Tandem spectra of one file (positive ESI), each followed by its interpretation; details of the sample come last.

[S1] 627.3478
(627.3498, 92) C32H47N6O7+ (precursor)|(384.2318, 7)|(383.2285, 40) C18H31N4O5+|(337.2231, 4)|(302.1503, 3)|(287.1794, 6)|(286.1759, 45) C13H24N3O4+|(270.1454, 5)|(268.1653, 2)|(252.1342, 5) C12H18N3O3+|(246.1312, 2)|(245.1284, 15) C14H17N2O2+|(240.1702, 3)|(230.1573, 12)|(229.1543, 100) C11H21N2O3+|(218.1361, 4)|(217.1331, 34) C13H17N2O+|(183.1489, 6) C10H19N2O+|(156.0841, 3)|(155.0810, 43) C7H11N2O2+|(127.0862, 14) C6H11N2O+|(120.0805, 6) C8H10N+|(70.0649, 35) C4H8N+.
[M+H]+ of C32H46N6O7; probably Isoleucine, L-prolyl-phenylalanyl-prolylglycyl-prolyl-, CCC(C)C(NC(=O)C1CCCN1C(=O)CNC(=O)C1CCCN1C(=O)C(Cc1ccccc1)NC(=O)C1CCCN1)C(=O)O or a near isomer. Observed at 5.5 min.
Ranked candidates for C32H46N6O7 [M+H]+: Isoleucine, L-prolyl-phenylalanyl-prolylglycyl-prolyl-, CCC(C)C(NC(=O)C1CCCN1C(=O)CNC(=O)C1CCCN1C(=O)C(Cc1ccccc1)NC(=O)C1CCCN1)C(=O)O, p=0.71; CC(C)CC(NC(=O)C1CCCN1C(=O)CNC(=O)C1CCCN1C(=O)C(Cc1ccccc1)NC(=O)C1CCCN1)C(=O)O (in silico), p=0.03; something else, p=0.26

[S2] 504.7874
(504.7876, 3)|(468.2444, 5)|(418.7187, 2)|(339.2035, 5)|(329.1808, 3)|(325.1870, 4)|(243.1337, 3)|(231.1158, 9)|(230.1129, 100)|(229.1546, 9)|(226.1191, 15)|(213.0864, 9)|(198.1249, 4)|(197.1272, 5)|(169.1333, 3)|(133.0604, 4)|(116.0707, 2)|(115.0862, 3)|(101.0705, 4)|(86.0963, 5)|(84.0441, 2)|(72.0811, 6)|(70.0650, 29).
Small ions: 86.0963 C5H12N+, 72.0811 C4H10N+, 70.0650 C4H8N+. Often a marker: 70.0650 (proline immonium); isomers are possible. Observed at 5.5 min.

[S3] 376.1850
(343.1956, 5)|(326.1718, 12) C15H24N3O5+ (loss of C4H2)|(263.1384, 17) C14H19N2O3+ (loss of C5H7NO2)|(261.1221, 13) C14H17N2O3+ (loss of C5H9NO2)|(233.1279, 14) C13H17N2O2+ (loss of C6H9NO3)|(227.1022, 4)|(217.1329, 6) C13H17N2O+ (loss of C6H9NO4)|(213.1604, 5) C11H21N2O2+ (loss of C8H5NO3)|(197.1279, 12) C10H17N2O2+ (loss of C9H9NO3)|(185.1644, 6) C10H21N2O+ (loss of C9H5NO4)|(169.1327, 27) C9H17N2O+|(166.0852, 18) C9H12NO2+|(137.0772, 5)|(136.0755, 38) C8H10NO+|(131.0814, 5) C5H11N2O2+|(121.0838, 5)|(120.0803, 72) C8H10N+|(118.0851, 7) C5H12NO2+|(116.0697, 6) C5H10NO2+|(115.0861, 4) C5H11N2O+|(110.0713, 6) C5H8N3+|(102.0551, 7) C4H8NO2+|(91.0537, 5) C7H7+|(86.0964, 9) C5H12N+|(84.0441, 10) C4H6NO+|(72.0808, 17) C4H10N+|(71.0683, 6)|(70.0649, 100) C4H8N+.
Likely formula C19H25N3O5 ([M+H]+, ion C19H26N3O5+). Observed at 5.5 min.

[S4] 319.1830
(319.1864, 29) C14H27N2O6+ (precursor)|(301.1749, 32) C14H25N2O5+ (loss of H2O)|(261.1599, 22)|(261.1225, 8)|(247.1444, 8) C14H19N2O2+ (loss of H8O4)|(233.1642, 13)|(233.1290, 25) C13H17N2O2+ (loss of CH10O4)|(178.0882, 6)|(177.0867, 80) C6H13N2O4+ (loss of C8H14O2)|(159.0763, 34) C6H11N2O3+ (loss of C8H16O3)|(136.0756, 35) C8H10NO+ (loss of C6H17NO5)|(131.0815, 48) C5H11N2O2+ (loss of C9H16O4)|(125.0955, 6) C8H13O+ (loss of C6H14N2O5)|(121.0838, 7)|(120.0803, 67) C8H10N+ (loss of C6H17NO6)|(119.0487, 4) C8H7O+|(117.0738, 6)|(116.0703, 100) C5H10NO2+|(114.0546, 46) C5H8NO2+|(113.0716, 7) C5H9N2O+|(103.0545, 7) C8H7+|(97.1008, 10) C7H13+|(91.0544, 8) C7H7+|(86.0963, 16) C5H12N+|(86.0602, 17) C4H8NO+|(83.0856, 4) C6H11+|(70.0650, 86) C4H8N+|(68.0491, 6) C4H6N+.
Tentative composition C14H27N2O6+. Observed at 5.5 min.

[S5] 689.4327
(689.4341, 78) C34H57N8O7+ (precursor)|(687.3818, 2)|(461.2871, 2)|(439.2922, 3)|(342.2378, 3)|(252.1532, 5)|(251.1501, 40) C12H19N4O2+|(249.0991, 2)|(234.1250, 2)|(230.1572, 12)|(229.1543, 100) C11H21N2O3+|(224.1580, 7)|(223.1550, 53) C11H19N4O+|(217.1339, 2)|(212.1466, 2)|(211.1440, 13) C11H19N2O2+|(206.1289, 3)|(183.1489, 16) C10H19N2O+|(178.1334, 9) C10H16N3+|(166.0610, 2)|(138.0662, 5) C6H8N3O+|(110.0710, 36) C5H8N3+|(86.0964, 3)|(70.0651, 15) C4H8N+.
Tentatively CC(C)CC(NC(=O)C1CCCN1C(=O)C(CC(C)C)NC(=O)C1CCCN1C(=O)C(CC(C)C)NC(=O)C(N)Cc1cnc[nH]1)C(=O)O or a related isomer (C34H56N8O7, [M+H]+). Observed at 5.5 min.
Ranked candidates for C34H56N8O7 [M+H]+: CC(C)CC(NC(=O)C1CCCN1C(=O)C(CC(C)C)NC(=O)C1CCCN1C(=O)C(CC(C)C)NC(=O)C(N)Cc1cnc[nH]1)C(=O)O, p=0.31; CC(C)CC(N)C(=O)NC(Cc1cnc[nH]1)C(=O)NC(CC(C)C)C(=O)N1CCCC1C(=O)NC(CC(C)C)C(=O)N1CCCC1C(=O)O, p=0.04; something else, p=0.65

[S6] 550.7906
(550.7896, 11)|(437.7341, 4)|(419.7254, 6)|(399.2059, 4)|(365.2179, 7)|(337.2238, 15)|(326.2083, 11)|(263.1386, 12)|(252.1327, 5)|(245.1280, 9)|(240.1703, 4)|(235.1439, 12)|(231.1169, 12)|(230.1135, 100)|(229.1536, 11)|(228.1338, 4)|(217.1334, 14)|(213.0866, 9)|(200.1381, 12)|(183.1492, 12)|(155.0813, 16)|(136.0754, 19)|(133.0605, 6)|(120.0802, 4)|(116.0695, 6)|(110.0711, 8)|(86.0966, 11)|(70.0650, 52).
Small ions: 116.0695 C5H10NO2+, 86.0966 C5H12N+, 70.0650 C4H8N+. Often a marker: 70.0650 (proline immonium); isomers are possible. Observed at 5.5 min.

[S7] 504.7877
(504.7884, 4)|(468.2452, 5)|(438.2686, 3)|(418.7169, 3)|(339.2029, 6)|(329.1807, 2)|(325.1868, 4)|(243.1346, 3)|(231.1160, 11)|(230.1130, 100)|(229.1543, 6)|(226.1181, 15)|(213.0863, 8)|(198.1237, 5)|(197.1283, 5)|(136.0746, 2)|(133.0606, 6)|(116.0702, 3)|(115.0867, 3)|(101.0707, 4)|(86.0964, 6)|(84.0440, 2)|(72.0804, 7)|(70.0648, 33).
Small ions: 86.0964 C5H12N+, 72.0804 C4H10N+, 70.0648 C4H8N+. Often a marker: 70.0648 (proline immonium); isomers are possible. Observed at 5.5 min.

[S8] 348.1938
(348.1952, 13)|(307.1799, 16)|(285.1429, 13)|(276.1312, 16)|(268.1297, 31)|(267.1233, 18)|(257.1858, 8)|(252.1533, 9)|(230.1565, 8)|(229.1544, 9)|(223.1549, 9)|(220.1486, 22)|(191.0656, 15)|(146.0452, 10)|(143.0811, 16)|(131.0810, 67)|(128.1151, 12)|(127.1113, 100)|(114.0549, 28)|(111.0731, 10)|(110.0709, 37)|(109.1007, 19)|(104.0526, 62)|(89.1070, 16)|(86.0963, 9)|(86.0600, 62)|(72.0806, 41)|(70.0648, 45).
Small ions: 143.0811 C6H11N2O2+, 131.0810 C5H11N2O2+, 114.0549 C5H8NO2+, 109.1007 C8H13+, 89.1070 C4H13N2+, 86.0963 C5H12N+, 86.0600 C4H8NO+, 72.0806 C4H10N+, 70.0648 C4H8N+. Often a marker: 70.0648 (proline immonium); isomers are possible. Candidate ion formulas, none certain: C15H30N3O4S+, score 0.16. Observed at 5.5 min.

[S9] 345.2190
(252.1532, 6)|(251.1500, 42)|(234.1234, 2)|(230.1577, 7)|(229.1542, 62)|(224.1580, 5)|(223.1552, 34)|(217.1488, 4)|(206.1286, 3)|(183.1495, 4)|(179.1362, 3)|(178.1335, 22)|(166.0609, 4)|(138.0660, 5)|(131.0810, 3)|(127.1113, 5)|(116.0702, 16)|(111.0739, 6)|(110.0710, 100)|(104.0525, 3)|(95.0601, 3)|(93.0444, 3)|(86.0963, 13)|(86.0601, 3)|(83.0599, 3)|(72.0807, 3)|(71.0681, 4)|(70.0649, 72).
Small ions: 116.0702 C5H10NO2+, 86.0963 C5H12N+, 70.0649 C4H8N+. Often a marker: 70.0649 (proline immonium); isomers are possible. Observed at 5.5 min.

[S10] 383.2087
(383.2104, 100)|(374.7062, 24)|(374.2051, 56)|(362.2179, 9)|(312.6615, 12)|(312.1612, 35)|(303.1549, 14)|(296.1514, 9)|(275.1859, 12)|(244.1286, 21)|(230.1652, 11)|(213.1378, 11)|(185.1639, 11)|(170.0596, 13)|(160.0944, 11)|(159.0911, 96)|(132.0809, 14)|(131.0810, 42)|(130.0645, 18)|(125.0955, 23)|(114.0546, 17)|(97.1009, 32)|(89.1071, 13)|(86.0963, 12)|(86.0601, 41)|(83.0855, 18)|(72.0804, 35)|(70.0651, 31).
Small ions: 159.0911 C10H11N2+, 132.0809 C9H10N+, 131.0810 C5H11N2O2+, 130.0645 C9H8N+, 114.0546 C5H8NO2+, 97.1009 C7H13+, 89.1071 C4H13N2+, 86.0963 C5H12N+, 86.0601 C4H8NO+, 83.0855 C6H11+, 72.0804 C4H10N+, 70.0651 C4H8N+. Often a marker: 159.0911 (tryptophan immonium), 130.0645 (indole methylene), 70.0651 (proline immonium); isomers are possible. Observed at 5.5 min.

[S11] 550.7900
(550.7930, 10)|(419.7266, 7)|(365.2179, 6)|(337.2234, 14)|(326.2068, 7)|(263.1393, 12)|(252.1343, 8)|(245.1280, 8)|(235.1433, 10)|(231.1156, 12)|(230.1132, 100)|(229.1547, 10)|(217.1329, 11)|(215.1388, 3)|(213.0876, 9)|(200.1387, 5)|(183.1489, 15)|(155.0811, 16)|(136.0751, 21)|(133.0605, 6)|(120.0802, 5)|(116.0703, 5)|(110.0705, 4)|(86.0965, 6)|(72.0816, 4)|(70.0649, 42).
Small ions: 120.0802 C8H10N+, 116.0703 C5H10NO2+, 86.0965 C5H12N+, 70.0649 C4H8N+. Often a marker: 70.0649 (proline immonium); isomers are possible. Observed at 5.5 min.

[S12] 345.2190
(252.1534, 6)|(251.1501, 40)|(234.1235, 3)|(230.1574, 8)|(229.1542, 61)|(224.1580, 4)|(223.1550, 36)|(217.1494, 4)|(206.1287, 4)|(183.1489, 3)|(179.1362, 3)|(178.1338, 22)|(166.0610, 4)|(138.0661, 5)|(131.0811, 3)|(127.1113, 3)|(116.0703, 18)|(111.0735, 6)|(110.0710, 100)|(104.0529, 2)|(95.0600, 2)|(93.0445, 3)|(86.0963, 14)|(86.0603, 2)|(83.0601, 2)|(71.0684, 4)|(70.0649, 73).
Small ions: 116.0703 C5H10NO2+, 86.0963 C5H12N+, 70.0649 C4H8N+. Often a marker: 70.0649 (proline immonium); isomers are possible. Observed at 5.5 min.

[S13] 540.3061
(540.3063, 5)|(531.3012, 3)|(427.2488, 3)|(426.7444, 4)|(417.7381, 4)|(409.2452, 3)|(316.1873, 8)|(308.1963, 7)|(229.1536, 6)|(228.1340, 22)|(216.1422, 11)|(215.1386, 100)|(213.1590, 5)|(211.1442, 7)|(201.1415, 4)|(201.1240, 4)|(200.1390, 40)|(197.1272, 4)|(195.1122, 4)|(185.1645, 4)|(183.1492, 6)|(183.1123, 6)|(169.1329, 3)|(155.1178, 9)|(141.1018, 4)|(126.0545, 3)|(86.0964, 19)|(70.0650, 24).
Small ions: 155.1178 C8H15N2O+, 86.0964 C5H12N+, 70.0650 C4H8N+. Often a marker: 86.0964 (leucine or isoleucine immonium), 70.0650 (proline immonium); isomers are possible. Observed at 5.5 min.

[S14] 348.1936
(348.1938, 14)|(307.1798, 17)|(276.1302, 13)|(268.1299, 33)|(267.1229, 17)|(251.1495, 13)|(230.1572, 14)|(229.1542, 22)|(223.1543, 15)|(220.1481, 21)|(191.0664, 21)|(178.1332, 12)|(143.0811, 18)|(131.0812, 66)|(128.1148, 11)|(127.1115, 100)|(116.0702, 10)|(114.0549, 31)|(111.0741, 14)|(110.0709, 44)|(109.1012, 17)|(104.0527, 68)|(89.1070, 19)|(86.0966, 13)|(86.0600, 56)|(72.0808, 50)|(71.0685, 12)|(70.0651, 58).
Small ions: 143.0811 C6H11N2O2+, 131.0812 C5H11N2O2+, 116.0702 C5H10NO2+, 114.0549 C5H8NO2+, 110.0709 C5H8N3+, 109.1012 C8H13+, 89.1070 C4H13N2+, 86.0966 C5H12N+, 86.0600 C4H8NO+, 72.0808 C4H10N+, 70.0651 C4H8N+. Often a marker: 110.0709 (histidine immonium), 70.0651 (proline immonium); isomers are possible. Candidate ion formulas, none certain: C15H30N3O4S+, score 0.20. Observed at 5.5 min.

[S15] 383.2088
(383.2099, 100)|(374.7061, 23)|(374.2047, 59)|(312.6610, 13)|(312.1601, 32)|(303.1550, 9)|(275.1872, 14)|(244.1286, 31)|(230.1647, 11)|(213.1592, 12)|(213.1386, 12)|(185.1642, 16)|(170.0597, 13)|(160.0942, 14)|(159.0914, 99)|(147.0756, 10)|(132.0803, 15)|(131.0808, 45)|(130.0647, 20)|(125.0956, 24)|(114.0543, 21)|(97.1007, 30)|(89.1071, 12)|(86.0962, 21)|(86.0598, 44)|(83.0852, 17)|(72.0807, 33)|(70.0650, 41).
Small ions: 159.0914 C10H11N2+, 147.0756 C5H11N2O3+, 132.0803 C9H10N+, 131.0808 C5H11N2O2+, 130.0647 C9H8N+, 114.0543 C5H8NO2+, 97.1007 C7H13+, 89.1071 C4H13N2+, 86.0962 C5H12N+, 86.0598 C4H8NO+, 83.0852 C6H11+, 72.0807 C4H10N+, 70.0650 C4H8N+. Often a marker: 159.0914 (tryptophan immonium), 130.0647 (indole methylene), 86.0962 (leucine or isoleucine immonium); isomers are possible. Observed at 5.5 min.

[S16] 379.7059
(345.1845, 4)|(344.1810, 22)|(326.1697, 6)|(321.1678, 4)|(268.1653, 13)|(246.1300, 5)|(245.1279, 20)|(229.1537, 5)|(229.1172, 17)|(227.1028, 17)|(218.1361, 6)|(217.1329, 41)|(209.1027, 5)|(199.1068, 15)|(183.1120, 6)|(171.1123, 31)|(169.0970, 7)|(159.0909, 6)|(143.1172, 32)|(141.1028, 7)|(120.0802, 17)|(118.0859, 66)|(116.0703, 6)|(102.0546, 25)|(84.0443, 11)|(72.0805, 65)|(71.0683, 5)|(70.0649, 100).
Small ions: 159.0909 C10H11N2+, 141.1028 C7H13N2O+, 120.0802 C8H10N+, 118.0859 C5H12NO2+, 116.0703 C5H10NO2+, 102.0546 C4H8NO2+, 84.0443 C4H6NO+, 72.0805 C4H10N+, 70.0649 C4H8N+. Often a marker: 120.0802 (phenylalanine immonium), 70.0649 (proline immonium); isomers are possible. Observed at 5.5 min.

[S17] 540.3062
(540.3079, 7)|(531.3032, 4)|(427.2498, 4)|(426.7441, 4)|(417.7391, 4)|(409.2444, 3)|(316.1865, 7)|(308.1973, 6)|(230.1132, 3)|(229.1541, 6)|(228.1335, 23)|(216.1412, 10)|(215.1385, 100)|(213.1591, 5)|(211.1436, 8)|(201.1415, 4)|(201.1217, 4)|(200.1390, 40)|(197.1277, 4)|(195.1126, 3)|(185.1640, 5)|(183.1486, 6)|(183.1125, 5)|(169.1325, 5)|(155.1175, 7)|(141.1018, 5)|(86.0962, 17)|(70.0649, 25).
Small ions: 86.0962 C5H12N+, 70.0649 C4H8N+. Often a marker: 86.0962 (leucine or isoleucine immonium), 70.0649 (proline immonium); isomers are possible. Observed at 5.6 min.

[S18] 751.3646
(751.3647, 100) C38H51N6O10+ (precursor)|(489.2346, 11)|(461.2408, 3)|(360.1919, 11) C19H26N3O4+|(343.1968, 4)|(342.1812, 7) C19H24N3O3+|(327.1746, 4)|(326.1707, 27) C15H24N3O5+|(264.1416, 6)|(263.1384, 41) C14H19N2O3+|(262.1263, 5)|(261.1231, 39) C14H17N2O3+|(234.1307, 3)|(233.1281, 24) C13H17N2O2+|(229.1538, 5) C11H21N2O3+|(229.1182, 4)|(226.1181, 3) C10H16N3O3+|(215.1386, 4) C10H19N2O3+|(209.0919, 11) C10H13N2O3+|(198.1289, 3)|(197.1277, 24) C10H17N2O2+|(181.0967, 6) C9H13N2O2+|(169.1331, 23) C9H17N2O+|(166.0858, 16) C9H12NO2+|(136.0753, 18) C8H10NO+|(120.0802, 5) C8H10N+|(72.0806, 10) C4H10N+|(70.0649, 27) C4H8N+.
[M+H]+ of C38H50N6O10; probably CC(C)C(NC(=O)C1CCCN1C(=O)C(N)Cc1ccc(O)cc1)C(=O)NC(CCC(=O)O)C(=O)N1CCCC1C(=O)NC(Cc1ccccc1)C(=O)O or a near isomer. Observed at 5.6 min.
Ranked candidates for C38H50N6O10 [M+H]+: CC(C)C(NC(=O)C1CCCN1C(=O)C(N)Cc1ccc(O)cc1)C(=O)NC(CCC(=O)O)C(=O)N1CCCC1C(=O)NC(Cc1ccccc1)C(=O)O, p=0.72; CC(C)C(NC(=O)C(N)Cc1ccc(O)cc1)C(=O)N1CCCC1C(=O)NC(CCC(=O)O)C(=O)N1CCCC1C(=O)NC(Cc1ccccc1)C(=O)O, p=0.04; something else, p=0.24

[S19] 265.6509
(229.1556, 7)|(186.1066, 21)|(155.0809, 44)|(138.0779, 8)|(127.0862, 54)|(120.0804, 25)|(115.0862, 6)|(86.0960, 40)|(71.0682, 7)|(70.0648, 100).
No annotation. Observed at 5.6 min.

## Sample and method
Organism: Burkholderia cenocepacia
Acquired on: impact II
Extract: C18 SPE
Method: positive mode, impact II
Medium: M9 minimal medium
Strain: J2315
Project: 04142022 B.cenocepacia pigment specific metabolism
